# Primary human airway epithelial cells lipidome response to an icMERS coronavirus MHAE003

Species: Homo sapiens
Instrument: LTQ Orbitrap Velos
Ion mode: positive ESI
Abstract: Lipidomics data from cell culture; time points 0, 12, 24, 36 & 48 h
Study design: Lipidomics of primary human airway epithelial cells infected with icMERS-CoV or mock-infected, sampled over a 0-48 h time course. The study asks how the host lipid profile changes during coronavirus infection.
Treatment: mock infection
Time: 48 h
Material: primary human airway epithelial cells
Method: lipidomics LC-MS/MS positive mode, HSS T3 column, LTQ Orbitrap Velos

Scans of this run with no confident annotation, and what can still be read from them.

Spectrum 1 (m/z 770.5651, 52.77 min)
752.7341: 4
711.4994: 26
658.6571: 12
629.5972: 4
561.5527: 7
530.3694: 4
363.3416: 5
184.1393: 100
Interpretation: Tentative composition C43H81NO8P+.

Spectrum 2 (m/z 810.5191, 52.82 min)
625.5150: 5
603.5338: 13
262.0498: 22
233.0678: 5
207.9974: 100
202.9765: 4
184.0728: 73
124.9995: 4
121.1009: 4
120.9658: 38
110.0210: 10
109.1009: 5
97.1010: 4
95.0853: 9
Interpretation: A weak lead: PS 36:2, C42H78NO10P, [M+Na]+.
Peak assignments: 207.9974: C3H8NNaO6P+; 110.0210: C3H5NNaO2+; 109.1009: C8H13+; 95.0853: C7H11+

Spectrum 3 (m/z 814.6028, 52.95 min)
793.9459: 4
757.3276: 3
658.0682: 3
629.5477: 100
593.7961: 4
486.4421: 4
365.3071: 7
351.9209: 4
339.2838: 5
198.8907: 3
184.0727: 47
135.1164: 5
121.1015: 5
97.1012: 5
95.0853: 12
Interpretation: Fragments with one fitting formula: 135.1164 C10H15+, 121.1015 C9H13+, 97.1012 C7H13+, 95.0853 C7H11+.

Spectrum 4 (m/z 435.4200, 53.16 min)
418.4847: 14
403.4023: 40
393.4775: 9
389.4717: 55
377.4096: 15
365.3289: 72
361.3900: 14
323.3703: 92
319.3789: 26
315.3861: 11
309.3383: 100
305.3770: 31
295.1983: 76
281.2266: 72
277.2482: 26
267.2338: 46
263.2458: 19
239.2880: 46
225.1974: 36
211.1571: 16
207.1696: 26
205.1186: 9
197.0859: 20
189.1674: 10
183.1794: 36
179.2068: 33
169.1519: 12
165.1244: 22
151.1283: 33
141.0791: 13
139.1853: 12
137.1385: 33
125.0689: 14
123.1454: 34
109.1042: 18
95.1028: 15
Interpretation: Ion formula C29H55O2+; adduct and structure open. A better scan would help confirm this. Some main peaks are unassigned, so the spectrum may be mixed.

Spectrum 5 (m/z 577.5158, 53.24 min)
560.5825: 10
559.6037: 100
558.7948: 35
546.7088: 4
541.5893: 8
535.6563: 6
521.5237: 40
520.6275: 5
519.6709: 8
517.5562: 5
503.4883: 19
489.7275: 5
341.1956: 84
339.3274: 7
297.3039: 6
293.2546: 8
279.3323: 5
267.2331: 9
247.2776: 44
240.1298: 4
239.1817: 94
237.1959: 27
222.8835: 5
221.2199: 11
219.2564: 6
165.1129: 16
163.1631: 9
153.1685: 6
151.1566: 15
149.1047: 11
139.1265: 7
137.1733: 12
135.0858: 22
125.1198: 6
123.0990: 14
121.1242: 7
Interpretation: Ion formula C37H69O4+; adduct and structure open. A better scan would help confirm this.

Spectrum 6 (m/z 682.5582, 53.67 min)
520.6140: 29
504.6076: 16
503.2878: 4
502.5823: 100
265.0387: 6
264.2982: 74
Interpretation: Ion formula C40H76NO7+; adduct and structure open. A better scan would help confirm this. Some main peaks are unassigned, so the spectrum may be mixed.

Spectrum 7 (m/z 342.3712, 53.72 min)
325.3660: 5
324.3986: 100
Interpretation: Tentative composition C22H48NO+. A better scan would help confirm this.

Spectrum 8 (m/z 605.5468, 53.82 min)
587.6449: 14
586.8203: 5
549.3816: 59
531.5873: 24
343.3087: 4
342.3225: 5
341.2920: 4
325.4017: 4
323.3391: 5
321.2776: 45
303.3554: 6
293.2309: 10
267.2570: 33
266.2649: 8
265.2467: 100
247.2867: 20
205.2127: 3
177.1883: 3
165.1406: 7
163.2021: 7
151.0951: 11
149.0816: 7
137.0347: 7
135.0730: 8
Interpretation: Tentative composition C39H73O4+.

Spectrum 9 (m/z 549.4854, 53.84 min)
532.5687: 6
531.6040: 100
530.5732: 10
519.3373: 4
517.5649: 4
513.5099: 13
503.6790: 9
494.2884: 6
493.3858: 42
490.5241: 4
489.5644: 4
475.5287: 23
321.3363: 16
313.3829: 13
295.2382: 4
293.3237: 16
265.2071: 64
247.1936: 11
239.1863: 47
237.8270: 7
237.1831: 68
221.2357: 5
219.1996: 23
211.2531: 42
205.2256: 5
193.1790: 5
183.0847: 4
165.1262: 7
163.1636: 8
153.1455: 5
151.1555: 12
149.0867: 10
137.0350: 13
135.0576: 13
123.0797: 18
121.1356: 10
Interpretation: Ion formula C35H65O4+; adduct and structure open. A better scan would help confirm this. Some main peaks are unassigned, so the spectrum may be mixed.

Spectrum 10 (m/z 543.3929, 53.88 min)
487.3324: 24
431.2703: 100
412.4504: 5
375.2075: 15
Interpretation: Losses from the precursor: C4H8 to 487.3324. Ranked ion formulas (unconfirmed): C36H51N2O2+ (score 0.23, explains 90%).

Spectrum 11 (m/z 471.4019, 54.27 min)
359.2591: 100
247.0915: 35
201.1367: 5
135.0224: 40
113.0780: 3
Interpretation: Tentative composition C28H55O5+. Another ion of the same compound would help confirm this. Some main peaks are unassigned, so the spectrum may be mixed.

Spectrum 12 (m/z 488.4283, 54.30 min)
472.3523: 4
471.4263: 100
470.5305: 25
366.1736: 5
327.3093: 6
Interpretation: Tentative composition C28H58NO5+. Another ion of the same compound would help confirm this.

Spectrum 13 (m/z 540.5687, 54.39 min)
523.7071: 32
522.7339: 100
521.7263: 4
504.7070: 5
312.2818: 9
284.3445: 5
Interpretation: Tentative composition C35H74NO2+.

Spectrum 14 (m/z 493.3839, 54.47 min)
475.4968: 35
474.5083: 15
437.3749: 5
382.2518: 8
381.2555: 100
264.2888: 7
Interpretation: Tentative composition C28H54NaO5+. A better scan would help confirm this.

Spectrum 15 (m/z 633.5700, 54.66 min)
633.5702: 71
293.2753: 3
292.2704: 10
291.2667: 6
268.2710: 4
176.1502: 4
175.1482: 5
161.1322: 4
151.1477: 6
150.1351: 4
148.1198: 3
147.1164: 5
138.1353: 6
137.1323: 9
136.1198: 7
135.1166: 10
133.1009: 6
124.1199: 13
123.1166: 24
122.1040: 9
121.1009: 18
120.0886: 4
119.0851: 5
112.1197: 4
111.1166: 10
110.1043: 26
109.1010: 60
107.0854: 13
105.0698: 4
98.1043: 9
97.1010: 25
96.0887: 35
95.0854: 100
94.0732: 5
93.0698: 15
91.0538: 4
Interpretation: Fragments with one fitting formula: 151.1477 C11H19+, 137.1323 C10H17+, 135.1166 C10H15+, 133.1009 C10H13+, 123.1166 C9H15+, 121.1009 C9H13+, 119.0851 C9H11+, 111.1166 C8H15+, 109.1010 C8H13+, 107.0854 C8H11+, 97.1010 C7H13+, 95.0854 C7H11+, 93.0698 C7H9+.

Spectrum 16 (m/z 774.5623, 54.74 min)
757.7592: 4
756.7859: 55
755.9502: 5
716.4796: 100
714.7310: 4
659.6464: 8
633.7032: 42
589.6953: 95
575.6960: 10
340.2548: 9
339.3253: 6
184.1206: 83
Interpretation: Probably PS 36:0, C42H82NO10P, as [M+H-H2O]+. Some main peaks are unassigned, so the spectrum may be mixed.
